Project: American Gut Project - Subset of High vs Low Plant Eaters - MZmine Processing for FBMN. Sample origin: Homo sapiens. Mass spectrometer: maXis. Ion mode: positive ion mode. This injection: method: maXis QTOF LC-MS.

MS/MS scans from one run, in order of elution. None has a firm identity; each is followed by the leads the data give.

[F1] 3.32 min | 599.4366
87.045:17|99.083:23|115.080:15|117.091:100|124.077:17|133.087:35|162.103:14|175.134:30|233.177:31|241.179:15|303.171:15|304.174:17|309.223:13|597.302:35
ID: [M+H]+ of C30H62O11; best candidate, uncertain: PPG (10), CC(O)COC(C)COC(C)COC(C)COC(C)COC(C)COC(C)COC(C)COC(C)COC(C)CO.

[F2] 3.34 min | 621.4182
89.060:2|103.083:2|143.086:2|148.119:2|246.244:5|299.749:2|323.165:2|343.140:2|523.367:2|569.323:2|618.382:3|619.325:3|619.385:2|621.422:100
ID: Composition C30H62NaO11+; not identified further. Another ion of the same compound would help confirm this.

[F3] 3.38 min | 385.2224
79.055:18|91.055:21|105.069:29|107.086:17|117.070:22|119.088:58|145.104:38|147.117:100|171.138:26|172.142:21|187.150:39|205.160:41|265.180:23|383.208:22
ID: Likely formula C20H32O7 ([M+H]+, ion C20H33O7+). (p = 0.80).
Peaks:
265.180 = C16H25O3+
205.160 = C14H21O+
187.150 = C14H19+
171.138 = C10H19O2+
147.117 = C11H15+
117.070 = C9H9+
107.086 = C8H11+
91.055 = C7H7+
79.055 = C6H7+

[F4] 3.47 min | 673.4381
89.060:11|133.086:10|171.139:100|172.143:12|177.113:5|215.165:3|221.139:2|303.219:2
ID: [M+H]+ of C32H64O14; best candidate, uncertain: CCCCCCCC(=O)OCCOCCOCCOCCOCCOCCOCCOCCOCCOCCOCCOCCO. Likely class: Fatty Acyls. (p = 0.69).
Peaks:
177.113 = C8H17O4+
171.139 = C10H19O2+
133.086 = C6H13O3+
89.060 = C4H9O2+
Possible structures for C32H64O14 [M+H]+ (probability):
0.69 CCCCCCCC(=O)OCCOCCOCCOCCOCCOCCOCCOCCOCCOCCOCCOCCO
0.08 CCCCC(CC)C(=O)OCCOCCOCCOCCOCCOCCOCCOCCOCCOCCOCCOCCO
0.23 other

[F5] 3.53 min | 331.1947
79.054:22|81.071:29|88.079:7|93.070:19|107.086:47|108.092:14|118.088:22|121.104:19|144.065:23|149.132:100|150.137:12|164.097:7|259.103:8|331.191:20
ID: By mass alone: 107.086 C8H11+, 93.070 C7H9+, 81.071 C6H9+, 79.054 C6H7+.

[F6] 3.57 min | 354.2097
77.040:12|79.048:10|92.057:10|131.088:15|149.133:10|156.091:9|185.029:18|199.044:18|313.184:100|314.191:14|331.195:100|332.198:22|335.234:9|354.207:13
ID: Tentative composition C19H32NO3S+.

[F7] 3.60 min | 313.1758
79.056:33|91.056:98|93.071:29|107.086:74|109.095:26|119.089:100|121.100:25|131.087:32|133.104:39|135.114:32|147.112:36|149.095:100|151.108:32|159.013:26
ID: By mass alone: 151.108 C5H15N2O3+, 107.086 C8H11+, 93.071 C7H9+.

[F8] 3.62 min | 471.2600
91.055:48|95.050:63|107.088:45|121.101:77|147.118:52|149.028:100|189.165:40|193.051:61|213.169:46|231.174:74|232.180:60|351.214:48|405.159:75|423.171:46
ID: Tentative composition C24H39O9+. A better scan would help confirm this.

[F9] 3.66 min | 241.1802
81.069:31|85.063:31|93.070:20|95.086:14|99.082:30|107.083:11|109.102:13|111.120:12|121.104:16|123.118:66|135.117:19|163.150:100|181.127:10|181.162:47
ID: Composition C14H25O3+; not identified further. A better scan would help confirm this. Some main peaks are unassigned, so the spectrum may be mixed.

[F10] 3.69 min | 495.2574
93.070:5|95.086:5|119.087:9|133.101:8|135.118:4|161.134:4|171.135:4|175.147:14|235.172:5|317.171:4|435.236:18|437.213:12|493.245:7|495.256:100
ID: Likely formula C24H40O9 ([M+Na]+, ion C24H40NaO9+).

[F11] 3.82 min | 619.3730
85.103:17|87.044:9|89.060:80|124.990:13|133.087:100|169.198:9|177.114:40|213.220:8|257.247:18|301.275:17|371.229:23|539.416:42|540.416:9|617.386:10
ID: Tentatively CCCCCCCCCCCCOCCOCCOCCOCCOCCOCCOCCOCCOS(=O)(=O)O or a related isomer (C28H58O12S, [M+H]+). Likely class: Organic sulfuric acids and derivatives. (p = 0.57).
Peaks:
539.416 = C28H59O9+ (loss of SO3)
371.229 = C16H35O9+
301.275 = C18H37O3+
133.087 = C6H13O3+
124.990 = C2H5O4S+
89.060 = C4H9O2+
87.044 = C4H7O2+
Possible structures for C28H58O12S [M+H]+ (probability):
0.57 CCCCCCCCCCCCOCCOCCOCCOCCOCCOCCOCCOCCOS(=O)(=O)O
0.43 other

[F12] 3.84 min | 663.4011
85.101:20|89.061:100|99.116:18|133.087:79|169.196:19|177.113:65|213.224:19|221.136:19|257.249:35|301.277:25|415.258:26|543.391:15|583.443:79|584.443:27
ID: Likely formula C30H62O13S ([M+H]+, ion C30H63O13S+). Likely class: Organic sulfuric acids and derivatives. (p = 0.83).
Peaks:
583.443 = C30H63O10+ (loss of SO3)
415.258 = C18H39O10+
257.249 = C16H33O2+
221.136 = C14H21S+
177.113 = C8H17O4+
169.196 = C12H25+
133.087 = C6H13O3+
89.061 = C4H9O2+
85.101 = C6H13+
Possible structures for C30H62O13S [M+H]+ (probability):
0.44 CCCCCCCCCCCCOCCOCCOCCOCCOCCOCCOCCOCCOCCOS(=O)(=O)O
0.56 other

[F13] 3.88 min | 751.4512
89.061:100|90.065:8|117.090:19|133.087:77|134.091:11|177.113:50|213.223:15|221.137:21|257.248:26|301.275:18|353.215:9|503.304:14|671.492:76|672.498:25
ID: Tentative composition C34H71O15S+. (p = 0.70).
Peaks:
353.215 = C20H33O3S+
301.275 = C18H37O3+
257.248 = C16H33O2+
221.137 = C14H21S+
213.223 = C14H29O+
177.113 = C8H17O4+
133.087 = C6H13O3+
89.061 = C4H9O2+
Possible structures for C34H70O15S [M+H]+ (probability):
0.30 CCCCCCCCCCCCOCCOCCOCCOCCOCCOCCOCCOCCOCCOCCOCCOS(=O)(=O)O
0.70 other

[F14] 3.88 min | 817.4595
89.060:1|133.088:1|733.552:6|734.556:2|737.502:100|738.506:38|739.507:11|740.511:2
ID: Tentatively CCCCCCCCCCCCOCCOCCOCCOCCOCCOCCOCCOCCOCCOCCOCCOCCOS(=O)(=O)O or a related isomer (C36H74O16S, [M+Na]+). Another ion of the same compound would help confirm this. (p = 0.51).
Peaks:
737.502 = C36H74NaO13+ (loss of SO3)

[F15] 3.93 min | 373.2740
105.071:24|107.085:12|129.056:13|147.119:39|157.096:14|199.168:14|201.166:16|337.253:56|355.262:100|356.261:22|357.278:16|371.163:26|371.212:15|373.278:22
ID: Composition C24H37O3+; not identified further.

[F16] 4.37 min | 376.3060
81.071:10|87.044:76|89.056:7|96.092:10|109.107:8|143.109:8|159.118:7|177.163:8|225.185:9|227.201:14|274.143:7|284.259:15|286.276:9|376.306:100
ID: Tentative composition C20H42NO5+. (p = 0.79).
Peaks:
376.306 = C20H42NO5+ precursor
286.276 = C17H36NO2+ (loss of C3H6O3)
284.259 = C17H34NO2+ (loss of C3H8O3)
227.201 = C14H27O2+
159.118 = C12H15+
87.044 = C4H7O2+
81.071 = C6H9+

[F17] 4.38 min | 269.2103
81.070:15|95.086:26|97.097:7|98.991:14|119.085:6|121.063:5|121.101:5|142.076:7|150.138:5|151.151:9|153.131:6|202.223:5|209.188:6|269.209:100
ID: By mass alone: 121.101 C9H13+, 95.086 C7H11+, 81.070 C6H9+.

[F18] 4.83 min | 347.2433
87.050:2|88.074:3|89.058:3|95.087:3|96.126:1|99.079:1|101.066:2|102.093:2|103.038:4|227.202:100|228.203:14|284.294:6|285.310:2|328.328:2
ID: Formula candidates: C18H35O6+, score 0.12.

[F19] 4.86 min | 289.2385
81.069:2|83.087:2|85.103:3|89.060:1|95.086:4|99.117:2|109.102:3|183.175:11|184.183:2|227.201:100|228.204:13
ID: [M+H]+ of C16H32O4; probably Diethylene glycol monolaurate, CCCCCCCCCCCC(=O)OCCOCCO or a near isomer. (p = 0.74).
Peaks:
227.201 = C14H27O2+ (loss of C2H6O2)
183.175 = C12H23O+
95.086 = C7H11+
Possible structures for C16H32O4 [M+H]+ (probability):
0.74 Diethylene glycol monolaurate, CCCCCCCCCCCC(=O)OCCOCCO
0.26 other

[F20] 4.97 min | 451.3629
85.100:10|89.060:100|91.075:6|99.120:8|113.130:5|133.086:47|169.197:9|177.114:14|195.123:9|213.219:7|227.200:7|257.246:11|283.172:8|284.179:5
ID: Tentative composition C24H51O7+. A better scan would help confirm this. (p = 0.73).
Peaks:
195.123 = C8H19O5+
91.075 = C4H11O2+
Possible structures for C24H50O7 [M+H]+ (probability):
0.29 Hexaethylene glycol monododecyl ether, CCCCCCCCCCCCOCCOCCOCCOCCOCCOCCO
0.71 other

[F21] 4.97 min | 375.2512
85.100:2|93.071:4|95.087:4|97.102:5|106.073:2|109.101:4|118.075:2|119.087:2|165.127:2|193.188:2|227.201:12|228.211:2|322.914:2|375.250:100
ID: By mass alone: 109.101 C8H13+, 97.102 C7H13+, 95.087 C7H11+, 93.071 C7H9+.

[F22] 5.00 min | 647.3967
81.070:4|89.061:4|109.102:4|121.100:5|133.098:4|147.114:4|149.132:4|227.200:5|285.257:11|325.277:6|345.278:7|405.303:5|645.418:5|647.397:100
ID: By mass alone: 149.132 C11H17+, 109.102 C8H13+, 89.061 C4H9O2+, 81.070 C6H9+.

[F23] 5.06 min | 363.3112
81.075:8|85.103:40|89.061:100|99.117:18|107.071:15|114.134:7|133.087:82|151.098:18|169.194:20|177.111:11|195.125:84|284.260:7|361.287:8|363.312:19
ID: Tentative composition C20H43O5+. A better scan would help confirm this. (p = 0.70).
Peaks:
363.312 = C20H43O5+ precursor
195.125 = C8H19O5+
107.071 = C4H11O3+
99.117 = C7H15+
Possible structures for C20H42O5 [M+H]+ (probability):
0.20 3,6,9,12-Tetraoxatetracosan-1-ol, CCCCCCCCCCCCOCCOCCOCCOCCO
0.03 2-[2-[2-[2-(2-methylundecoxy)ethoxy]ethoxy]ethoxy]ethanol, CCCCCCCCCC(C)COCCOCCOCCOCCO
0.03 2-[2-[2-(2-dodecan-2-yloxyethoxy)ethoxy]ethoxy]ethanol, CCCCCCCCCCC(C)OCCOCCOCCOCCO
0.74 other

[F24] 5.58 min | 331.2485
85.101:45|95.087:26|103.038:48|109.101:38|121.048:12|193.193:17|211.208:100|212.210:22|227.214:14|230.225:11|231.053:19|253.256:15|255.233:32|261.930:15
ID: By mass alone: 109.101 C8H13+, 85.101 C6H13+.

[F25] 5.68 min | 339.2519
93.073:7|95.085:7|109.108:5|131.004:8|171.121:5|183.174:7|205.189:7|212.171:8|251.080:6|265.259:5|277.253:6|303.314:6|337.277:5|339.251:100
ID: Composition C18H36NaO4+; not identified further. Another ion of the same compound would help confirm this.

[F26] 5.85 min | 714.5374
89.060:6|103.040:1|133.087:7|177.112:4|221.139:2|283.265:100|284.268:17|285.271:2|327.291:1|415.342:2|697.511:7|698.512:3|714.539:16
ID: [M+NH4]+ of C36H72O12; probably CCCCCCCCCCCCCCCC(=O)OCCOCCOCCOCCOCCOCCOCCOCCOCCOCCO or a near isomer. Likely class: Fatty Acyls. (p = 0.73).
Peaks:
714.539 = C36H76NO12+ precursor
697.511 = C36H73O12+ (loss of NH3)
283.265 = C18H35O2+
133.087 = C6H13O3+
89.060 = C4H9O2+
Possible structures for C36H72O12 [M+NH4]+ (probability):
0.73 CCCCCCCCCCCCCCCC(=O)OCCOCCOCCOCCOCCOCCOCCOCCOCCOCCO
0.27 other

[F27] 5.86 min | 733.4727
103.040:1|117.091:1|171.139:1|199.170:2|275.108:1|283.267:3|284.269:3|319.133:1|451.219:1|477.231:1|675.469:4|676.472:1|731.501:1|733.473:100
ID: Tentative composition C36H70NaO13+. A better scan would help confirm this. (p = 0.72).
Peaks:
733.473 = C36H70NaO13+ precursor
477.231 = C20H38NaO11+
275.108 = C19H15O2+
199.170 = C12H23O2+
171.139 = C10H19O2+
117.091 = C6H13O2+
103.040 = C4H7O3+
Possible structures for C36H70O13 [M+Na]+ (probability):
0.16 CCCCCCCC(=O)OCCOCCOCCOCCOCCOCCOCCOCCOCCOCCOC(=O)CCCCCCC
0.15 CCCCC(CC)C(=O)OCCOCCOCCOCCOCCOCCOCCOCCOCCOCCOC(=O)C(CC)CCCC
0.07 CCCCCCCC(=O)OCCOCCOCCOCCOCCOCCOCCOCCOCCOCCOC(=O)C(CC)CCCC
0.62 other

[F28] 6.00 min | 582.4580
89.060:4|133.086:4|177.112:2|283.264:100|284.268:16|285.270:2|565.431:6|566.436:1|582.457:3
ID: [M+NH4]+ of C30H60O9; probably CCCCCCCCCCCCCCCC(=O)OCCOCCOCCOCCOCCOCCOCCO or a near isomer. Likely class: Fatty Acyls. (p = 0.75).
Peaks:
582.457 = C30H64NO9+ precursor
565.431 = C30H61O9+ (loss of NH3)
283.264 = C18H35O2+
Possible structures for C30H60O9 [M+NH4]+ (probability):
0.75 CCCCCCCCCCCCCCCC(=O)OCCOCCOCCOCCOCCOCCOCCO
0.25 other

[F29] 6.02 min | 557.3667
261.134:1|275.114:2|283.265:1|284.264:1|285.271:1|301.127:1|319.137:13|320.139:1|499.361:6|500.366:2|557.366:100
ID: [M+Na]+ of C28H54O9; probably CCCCCCCCCCCCCCCC(=O)OCCOCCOCCOCCOCCOCC(=O)O or a near isomer. Likely class: Carboxylic acids and derivatives. (p = 0.74).
Peaks:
557.366 = C28H54NaO9+ precursor
499.361 = C26H52NaO7+ (loss of C2H2O2)
319.137 = C12H24NaO8+
301.127 = C12H22NaO7+
283.265 = C18H35O2+
275.114 = C12H19O7+
261.134 = C12H21O6+
Possible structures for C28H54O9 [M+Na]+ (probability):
0.74 CCCCCCCCCCCCCCCC(=O)OCCOCCOCCOCCOCCOCC(=O)O
0.26 other
